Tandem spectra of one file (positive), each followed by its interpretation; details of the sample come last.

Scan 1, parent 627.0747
up to 20%	193.012 303.045 323.145 326.036 329.101 333.038 511.058 [C26H16NaO10+] 541.097 542.010 585.071 611.040 [C29H16NaO14+] 624.038 625.042
over 20%	325.031 [C17H9O7+]
Assignment: C30H20NaO14+; most likely C15H10O7 as [2M+Na]+. No structure assigned. This ion alone may not settle the call. Eluted at 2.5 min.

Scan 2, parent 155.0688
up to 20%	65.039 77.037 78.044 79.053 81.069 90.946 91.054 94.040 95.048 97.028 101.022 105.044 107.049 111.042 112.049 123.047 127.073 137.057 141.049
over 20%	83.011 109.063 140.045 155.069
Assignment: Precursor loses H2O to 137.057, CO to 127.073, CH2O2 to 109.063, C2H2O3 to 81.069. By mass alone: 112.049 C4H6N3O+, 107.049 C7H7O+, 101.022 C4H5O3+, 97.028 C5H5O2+, 95.048 C6H7O+, 91.054 C7H7+, 81.069 C6H9+, 77.037 C6H5+. Often a marker: 91.054 (benzyl or tropylium); isomers are possible. Eluted at 2.6 min.

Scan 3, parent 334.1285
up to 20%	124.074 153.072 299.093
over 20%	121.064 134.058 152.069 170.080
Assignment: By mass alone: 170.080 C8H12NO3+, 152.069 C8H10NO2+, 121.064 C8H9O+. Eluted at 2.9 min.

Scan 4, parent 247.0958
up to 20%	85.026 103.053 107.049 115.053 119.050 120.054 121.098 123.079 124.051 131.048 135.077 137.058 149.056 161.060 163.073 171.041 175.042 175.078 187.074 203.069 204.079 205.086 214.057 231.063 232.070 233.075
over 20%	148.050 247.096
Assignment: Precursor loses C2H4O2 to 187.074, C5H8O4 to 115.053. Formula candidates: C14H15O4+ (50% of fragment height). Top candidate: [M+H]+ of C14H14O4. Under C14H15O4+: main product ions: 231.063 C13H11O4+, 187.074 C12H11O2+, 163.073 C10H11O2+, 137.058 C8H9O2+, 131.048 C9H7O+, 123.079 C8H11O+, 115.053 C9H7+, 103.053 C8H7+. Eluted at 3.2 min.

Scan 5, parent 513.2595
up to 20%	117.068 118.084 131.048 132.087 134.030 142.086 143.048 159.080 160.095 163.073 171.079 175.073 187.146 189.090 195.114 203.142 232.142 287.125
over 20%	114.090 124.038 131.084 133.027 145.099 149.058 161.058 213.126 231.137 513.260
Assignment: By mass alone: 160.095 C7H14NO3+, 145.099 C11H13+, 131.084 C10H11+, 117.068 C9H9+. Eluted at 3.2 min.

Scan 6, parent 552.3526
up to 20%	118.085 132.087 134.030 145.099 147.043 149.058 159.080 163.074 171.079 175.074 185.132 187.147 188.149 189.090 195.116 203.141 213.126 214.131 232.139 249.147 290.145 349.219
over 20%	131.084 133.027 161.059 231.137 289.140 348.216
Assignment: By mass alone: 131.084 C10H11+, 118.085 C5H12NO2+. Eluted at 3.3 min.

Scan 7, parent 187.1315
up to 20%	67.053 [C5H7+] 69.067 71.048 [C4H7O+] 79.053 81.068 [C6H9+] 85.066 91.053 [C7H7+] 97.062 99.043 105.067 107.082 110.103 115.053 116.060 117.069 [C9H9+] 123.114 127.110 [C8H15O+] 128.060 129.066 145.100
over 20%	109.100 [C8H13+] 131.083
Assignment: C10H19O3+; most likely C10H18O3 as [M+H]+. No structure assigned. Eluted at 3.3 min.

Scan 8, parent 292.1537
up to 20%	81.068 [C6H9+] 93.068 95.047 105.070 119.049 121.097 124.073 135.045 138.055 138.084 139.061 152.069 [C8H10NO2+] 154.084 [C8H12NO2+] 159.116 [C12H15+] 164.070 [C9H10NO2+] 177.053 [C10H9O3+] 182.079 [C9H12NO3+] 190.086 199.079 206.116 [C12H16NO2+] 233.135 237.109 [C13H17O4+] 248.128
over 20%	121.063 [C8H9O+] 166.085 [C9H12NO2+] 180.063 [C9H10NO3+] 198.074 [C9H12NO4+] 232.131 [C14H18NO2+]
Assignment: C16H22NO4+; most likely C16H21NO4 as [M+H]+. No structure assigned. Eluted at 3.4 min.

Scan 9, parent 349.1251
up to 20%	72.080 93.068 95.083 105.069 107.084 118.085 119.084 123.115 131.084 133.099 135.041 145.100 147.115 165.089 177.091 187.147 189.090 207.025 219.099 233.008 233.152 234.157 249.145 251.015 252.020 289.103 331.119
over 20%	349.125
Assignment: By mass alone: 147.115 C11H15+, 145.100 C11H13+, 131.084 C10H11+, 123.115 C9H15+, 119.084 C9H11+, 118.085 C5H12NO2+, 105.069 C8H9+, 72.080 C4H10N+. Eluted at 3.4 min.

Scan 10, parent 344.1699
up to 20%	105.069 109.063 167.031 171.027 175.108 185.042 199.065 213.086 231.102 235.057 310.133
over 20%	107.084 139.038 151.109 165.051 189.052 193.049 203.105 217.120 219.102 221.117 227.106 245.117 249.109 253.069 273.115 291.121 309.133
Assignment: Tentative composition C16H26NO7+. Eluted at 3.4 min.

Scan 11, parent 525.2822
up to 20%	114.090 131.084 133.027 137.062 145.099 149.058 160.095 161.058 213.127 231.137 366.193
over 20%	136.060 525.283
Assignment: By mass alone: 145.099 C11H13+, 131.084 C10H11+. Eluted at 3.5 min.

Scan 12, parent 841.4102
up to 20%	184.057 [C6H11NNaO4+] 271.130 402.190 434.201 525.280 [C31H41O7+] 526.286
over 20%	432.199 [C23H30NO7+] 433.205
Assignment: C42H62N2NaO14+; most likely C21H31NO7 as [2M+Na]+. No structure assigned. This ion alone may not settle the call. Eluted at 3.5 min.

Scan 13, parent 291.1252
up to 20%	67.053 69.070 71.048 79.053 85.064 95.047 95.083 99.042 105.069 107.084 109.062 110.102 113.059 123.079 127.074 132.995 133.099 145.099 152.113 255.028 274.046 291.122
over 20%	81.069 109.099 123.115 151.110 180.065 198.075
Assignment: By mass alone: 151.110 C10H15O+, 113.059 C6H9O2+, 109.099 C8H13+, 107.084 C8H11+, 105.069 C8H9+, 81.069 C6H9+, 79.053 C6H7+, 69.070 C5H9+. Formula candidates: C13H23O5S+ (58% of fragment height). Eluted at 3.5 min.

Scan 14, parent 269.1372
up to 20%	159.043
over 20%	91.051 105.068 [C8H9+] 107.083 109.064 [C7H9O+] 113.021 117.068 [C9H9+] 119.084 [C9H11+] 121.099 125.094 [C8H13O+] 127.037 [C6H7O3+] 131.084 [C10H11+] 139.037 [C7H7O3+] 141.052 [C7H9O3+] 147.115 [C11H15+] 153.053 [C8H9O3+] 155.068 [C8H11O3+] 159.079 [C11H11O+] 159.114 167.069 [C9H11O3+] 173.059 177.051 187.074 [C12H11O2+] 191.069 [C11H11O3+] 195.064 [C10H11O4+] 200.083 233.115 [C14H17O3+] 251.127
Assignment: Tentative composition C14H21O5+. Eluted at 3.6 min.

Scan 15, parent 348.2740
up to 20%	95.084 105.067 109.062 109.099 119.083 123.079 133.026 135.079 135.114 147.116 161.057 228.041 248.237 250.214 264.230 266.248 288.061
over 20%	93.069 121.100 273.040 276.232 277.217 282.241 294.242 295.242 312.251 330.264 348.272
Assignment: Precursor loses 2 H2O to 312.251. By mass alone: 147.116 C11H15+, 121.100 C9H13+, 95.084 C7H11+, 93.069 C7H9+. Eluted at 3.6 min.

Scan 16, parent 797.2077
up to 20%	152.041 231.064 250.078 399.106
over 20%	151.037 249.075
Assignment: Tentative composition C42H37O16+. This ion alone may not settle the call. Eluted at 3.7 min.

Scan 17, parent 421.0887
up to 20%	72.080 114.091 123.081 131.083 139.074 151.038 [C8H7O3+] 161.056 189.127 209.078 [C11H13O4+] 228.033 229.120 249.103 256.030 272.058 273.065 277.147 294.003 419.203
over 20%	271.056
Assignment: Tentative composition C21H18NaO8+. Eluted at 3.7 min.
Ranked candidates for C21H18O8 [M+Na]+: Mitorubrinol, Cc1cc(O)cc(O)c1C(=O)OC1(C)C(=O)C=C2C=C(C=CCO)OC=C2C1=O 31%; something else 69%

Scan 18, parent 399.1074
up to 20%	152.041 161.058 [C10H9O2+] 177.089 [C11H13O2+] 189.052 [C11H9O3+] 195.101 203.069 [C12H11O3+] 206.057 207.063 [C11H11O4+] 232.067 249.075
over 20%	151.038 [C8H7O3+] 231.064 [C13H11O4+]
Assignment: [M+H]+ of C21H18O8; a weak lead is Mitorubrinol, Cc1cc(O)cc(O)c1C(=O)OC1(C)C(=O)C=C2C=C(C=CCO)OC=C2C1=O or something close to it. Eluted at 3.7 min.
Ranked candidates: Mitorubrinol, Cc1cc(O)cc(O)c1C(=O)OC1(C)C(=O)C=C2C=C(C=CCO)OC=C2C1=O as [M+H]+ 40%; Montagnuphilone A, Cc1cc(O)cc(O)c1C(=O)OC1CC2=C(COC(C=CC(=O)O)=C2)C(=O)C1(C)O as [M+H-H2O]+ 4%; something else 56%

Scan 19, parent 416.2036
up to 20%	153.043 271.130 [C17H19O3+]
over 20%	151.037 [C8H7O3+] 152.041 168.062 [C6H11NNaO3+] 416.205 [C21H31NNaO6+ (precursor)]
Assignment: C21H31NNaO6+; most likely C21H31NO6 as [M+Na]+. No structure assigned. This ion alone may not settle the call. Eluted at 3.7 min.

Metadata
Sample origin: Tausonia pullulans
Acquired on: impact HD
Study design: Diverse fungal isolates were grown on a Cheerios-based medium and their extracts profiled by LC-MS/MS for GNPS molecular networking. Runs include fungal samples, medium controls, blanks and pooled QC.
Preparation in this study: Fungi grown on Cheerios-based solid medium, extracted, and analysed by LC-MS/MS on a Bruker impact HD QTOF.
Material: fungal culture extract
Medium: Cheerios-based medium
Project: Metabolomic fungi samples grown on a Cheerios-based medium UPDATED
Keywords: Metabolomic, fungi, Microbes, Cheerios
Accession: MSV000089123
